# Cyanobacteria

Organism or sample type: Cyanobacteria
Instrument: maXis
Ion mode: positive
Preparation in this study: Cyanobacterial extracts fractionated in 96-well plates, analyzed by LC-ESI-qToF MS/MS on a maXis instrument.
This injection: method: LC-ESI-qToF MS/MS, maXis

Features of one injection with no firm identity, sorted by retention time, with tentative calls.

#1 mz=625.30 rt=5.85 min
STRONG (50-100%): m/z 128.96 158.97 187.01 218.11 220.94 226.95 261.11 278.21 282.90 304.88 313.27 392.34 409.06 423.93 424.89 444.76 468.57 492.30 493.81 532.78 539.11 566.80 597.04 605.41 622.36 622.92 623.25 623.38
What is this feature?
Best ion formula, uncertain: C36H41N4O6+. A better scan would help confirm this.

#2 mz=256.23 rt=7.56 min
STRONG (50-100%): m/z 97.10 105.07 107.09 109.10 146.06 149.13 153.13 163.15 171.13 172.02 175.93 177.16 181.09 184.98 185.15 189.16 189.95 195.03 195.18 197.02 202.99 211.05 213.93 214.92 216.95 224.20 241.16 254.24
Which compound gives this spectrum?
Best ion formula, uncertain: C15H30NO2+.

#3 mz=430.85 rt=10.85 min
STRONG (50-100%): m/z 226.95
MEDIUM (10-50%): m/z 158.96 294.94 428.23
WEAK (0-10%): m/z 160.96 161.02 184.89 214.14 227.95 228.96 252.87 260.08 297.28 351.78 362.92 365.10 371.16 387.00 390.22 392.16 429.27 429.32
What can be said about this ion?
Reads as inorganic or metal-containing ion. Confidence 0.80.

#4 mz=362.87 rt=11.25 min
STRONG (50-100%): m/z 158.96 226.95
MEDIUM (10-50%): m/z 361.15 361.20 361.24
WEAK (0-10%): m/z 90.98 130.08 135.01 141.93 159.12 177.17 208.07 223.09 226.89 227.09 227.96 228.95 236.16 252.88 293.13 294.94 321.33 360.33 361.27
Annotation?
Reads as inorganic or metal-containing ion. Confidence 0.80.

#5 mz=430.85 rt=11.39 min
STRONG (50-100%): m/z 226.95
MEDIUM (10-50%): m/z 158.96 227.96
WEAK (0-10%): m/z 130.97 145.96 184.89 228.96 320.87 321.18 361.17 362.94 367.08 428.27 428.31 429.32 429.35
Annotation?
Reads as inorganic or metal-containing ion. Confidence 0.80.

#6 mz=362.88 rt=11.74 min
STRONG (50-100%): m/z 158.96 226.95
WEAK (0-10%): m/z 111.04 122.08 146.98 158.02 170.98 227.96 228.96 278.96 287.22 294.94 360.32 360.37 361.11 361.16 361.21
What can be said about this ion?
Reads as inorganic or metal-containing ion. A better scan would help confirm this. Confidence 0.78.

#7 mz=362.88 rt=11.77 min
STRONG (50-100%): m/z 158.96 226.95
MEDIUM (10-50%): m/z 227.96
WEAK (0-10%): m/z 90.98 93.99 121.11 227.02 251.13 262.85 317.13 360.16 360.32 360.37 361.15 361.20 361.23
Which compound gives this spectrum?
Reads as inorganic or metal-containing ion. Confidence 0.80.

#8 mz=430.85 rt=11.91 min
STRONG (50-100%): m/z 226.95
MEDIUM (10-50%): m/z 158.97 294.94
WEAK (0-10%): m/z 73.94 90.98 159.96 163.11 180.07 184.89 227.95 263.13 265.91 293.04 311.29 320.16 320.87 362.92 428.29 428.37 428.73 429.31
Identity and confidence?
Reads as inorganic or metal-containing ion. Confidence 0.80.

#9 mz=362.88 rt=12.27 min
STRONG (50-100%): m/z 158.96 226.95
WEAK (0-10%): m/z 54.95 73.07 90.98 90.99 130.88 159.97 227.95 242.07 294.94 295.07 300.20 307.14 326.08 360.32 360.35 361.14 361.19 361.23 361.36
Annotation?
Reads as inorganic or metal-containing ion. Confidence 0.80.
